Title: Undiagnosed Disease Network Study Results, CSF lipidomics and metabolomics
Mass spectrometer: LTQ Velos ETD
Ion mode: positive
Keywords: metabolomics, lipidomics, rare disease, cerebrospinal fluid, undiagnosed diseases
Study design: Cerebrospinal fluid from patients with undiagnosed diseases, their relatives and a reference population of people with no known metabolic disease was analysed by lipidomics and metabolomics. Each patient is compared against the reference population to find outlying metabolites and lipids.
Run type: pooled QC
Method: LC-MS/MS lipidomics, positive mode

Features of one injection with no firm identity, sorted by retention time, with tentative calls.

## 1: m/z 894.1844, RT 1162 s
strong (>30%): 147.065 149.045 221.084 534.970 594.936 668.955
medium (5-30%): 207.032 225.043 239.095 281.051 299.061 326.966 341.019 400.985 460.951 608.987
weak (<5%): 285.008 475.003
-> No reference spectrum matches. No confident formula. Low-mass fragments fit 149.045 C5H9O5+, 147.065 C6H11O4+.

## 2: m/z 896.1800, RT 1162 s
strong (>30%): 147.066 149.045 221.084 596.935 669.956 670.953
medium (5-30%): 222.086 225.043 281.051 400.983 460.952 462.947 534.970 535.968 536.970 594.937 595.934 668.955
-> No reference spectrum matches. No confident formula. Low-mass fragments fit 149.045 C5H9O5+, 147.066 C6H11O4+.

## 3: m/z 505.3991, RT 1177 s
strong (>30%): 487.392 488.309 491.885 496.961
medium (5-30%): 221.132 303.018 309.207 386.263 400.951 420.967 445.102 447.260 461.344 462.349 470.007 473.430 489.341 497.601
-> Tentative composition C30H53N2O4+. This scan alone may not settle the call.

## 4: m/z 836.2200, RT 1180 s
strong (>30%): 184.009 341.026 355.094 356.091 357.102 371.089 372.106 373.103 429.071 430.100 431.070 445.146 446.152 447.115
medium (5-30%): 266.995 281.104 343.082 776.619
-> Likely siloxane background ion. This scan alone may not settle the call.

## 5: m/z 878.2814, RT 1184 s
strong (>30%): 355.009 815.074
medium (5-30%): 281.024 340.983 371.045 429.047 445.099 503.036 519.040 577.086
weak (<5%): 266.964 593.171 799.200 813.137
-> Likely siloxane background ion. This scan alone may not settle the call.

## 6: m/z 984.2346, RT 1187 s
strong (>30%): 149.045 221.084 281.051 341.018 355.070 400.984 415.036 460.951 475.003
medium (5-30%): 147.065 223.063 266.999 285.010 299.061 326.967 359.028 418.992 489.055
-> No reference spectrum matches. No confident formula. Low-mass fragments fit 149.045 C5H9O5+, 147.065 C6H11O4+.

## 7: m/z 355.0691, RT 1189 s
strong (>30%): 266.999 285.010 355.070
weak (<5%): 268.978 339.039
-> Likely siloxane background ion.

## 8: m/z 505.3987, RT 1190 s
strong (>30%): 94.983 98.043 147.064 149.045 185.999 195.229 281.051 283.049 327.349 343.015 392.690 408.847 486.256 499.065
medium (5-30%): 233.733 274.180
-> Tentative composition C30H53N2O4+. This scan alone may not settle the call.

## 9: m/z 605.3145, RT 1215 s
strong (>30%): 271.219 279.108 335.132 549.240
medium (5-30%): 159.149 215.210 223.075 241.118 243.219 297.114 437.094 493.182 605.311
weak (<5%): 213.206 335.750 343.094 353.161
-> Ion formula C33H51O6P2+; adduct and structure open. This scan alone may not settle the call.

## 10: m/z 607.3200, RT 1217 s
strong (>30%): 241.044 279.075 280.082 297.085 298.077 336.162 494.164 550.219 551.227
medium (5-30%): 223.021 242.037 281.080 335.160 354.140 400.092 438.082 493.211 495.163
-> Tentative composition C33H51O6P2+. The selected precursor is its M+2 isotope peak.

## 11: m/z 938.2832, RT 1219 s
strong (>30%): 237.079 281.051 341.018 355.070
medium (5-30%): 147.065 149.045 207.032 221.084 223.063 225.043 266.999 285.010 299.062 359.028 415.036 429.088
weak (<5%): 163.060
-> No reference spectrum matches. No confident formula. Low-mass fragments fit 149.045 C5H9O5+, 147.065 C6H11O4+.

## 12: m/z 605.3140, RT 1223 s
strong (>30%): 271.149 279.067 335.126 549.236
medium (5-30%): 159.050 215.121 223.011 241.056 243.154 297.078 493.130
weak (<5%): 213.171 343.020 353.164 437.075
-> Ion formula C33H51O6P2+; adduct and structure open. This scan alone may not settle the call.

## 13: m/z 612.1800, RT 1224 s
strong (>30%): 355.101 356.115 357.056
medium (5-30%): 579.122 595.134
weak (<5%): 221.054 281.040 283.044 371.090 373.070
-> Likely siloxane background ion. This scan alone may not settle the call.

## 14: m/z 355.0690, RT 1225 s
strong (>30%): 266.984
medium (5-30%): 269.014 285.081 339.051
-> Likely siloxane background ion. This scan alone may not settle the call.

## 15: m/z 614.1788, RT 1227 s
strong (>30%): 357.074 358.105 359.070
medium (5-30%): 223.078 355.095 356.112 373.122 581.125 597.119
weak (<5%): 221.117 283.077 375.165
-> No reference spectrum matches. Ranked ion formulas (unconfirmed): C29H32N3O10S+ 0.13.

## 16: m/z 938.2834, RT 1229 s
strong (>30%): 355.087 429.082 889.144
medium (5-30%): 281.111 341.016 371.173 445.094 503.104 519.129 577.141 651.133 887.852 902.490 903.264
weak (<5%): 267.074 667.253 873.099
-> Likely siloxane background ion. This scan alone may not settle the call.

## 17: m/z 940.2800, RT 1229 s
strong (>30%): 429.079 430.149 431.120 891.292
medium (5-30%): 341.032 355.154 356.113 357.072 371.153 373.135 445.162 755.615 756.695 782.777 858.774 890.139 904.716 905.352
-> Likely siloxane background ion. This scan alone may not settle the call.

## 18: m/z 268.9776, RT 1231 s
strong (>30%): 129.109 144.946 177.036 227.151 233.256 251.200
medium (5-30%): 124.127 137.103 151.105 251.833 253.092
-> Likely inorganic or metal-containing ion. This scan alone may not settle the call.

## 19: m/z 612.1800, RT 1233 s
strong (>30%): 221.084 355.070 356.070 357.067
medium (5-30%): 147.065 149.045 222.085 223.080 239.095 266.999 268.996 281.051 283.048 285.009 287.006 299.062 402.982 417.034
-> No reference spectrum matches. No confident formula. Low-mass fragments fit 149.045 C5H9O5+, 147.065 C6H11O4+.

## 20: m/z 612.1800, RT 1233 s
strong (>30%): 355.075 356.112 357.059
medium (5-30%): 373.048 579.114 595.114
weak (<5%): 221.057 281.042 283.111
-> Likely siloxane background ion. This scan alone may not settle the call.

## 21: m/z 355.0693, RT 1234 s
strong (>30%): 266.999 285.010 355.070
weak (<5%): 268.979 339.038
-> Likely siloxane background ion.

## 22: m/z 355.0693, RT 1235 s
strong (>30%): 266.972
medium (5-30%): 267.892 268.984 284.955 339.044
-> Likely inorganic or metal-containing ion.

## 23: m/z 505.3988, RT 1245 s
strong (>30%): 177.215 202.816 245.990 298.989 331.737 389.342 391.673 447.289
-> Tentative composition C30H53N2O4+. This scan alone may not settle the call.

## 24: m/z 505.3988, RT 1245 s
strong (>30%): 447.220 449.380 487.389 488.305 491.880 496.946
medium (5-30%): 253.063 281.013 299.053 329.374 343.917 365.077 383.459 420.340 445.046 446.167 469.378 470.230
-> Tentative composition C30H53N2O4+. This scan alone may not settle the call. Some main peaks are unassigned, so the spectrum may be mixed.

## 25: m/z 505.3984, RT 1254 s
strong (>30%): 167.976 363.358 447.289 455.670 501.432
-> Tentative composition C30H53N2O4+. This scan alone may not settle the call.
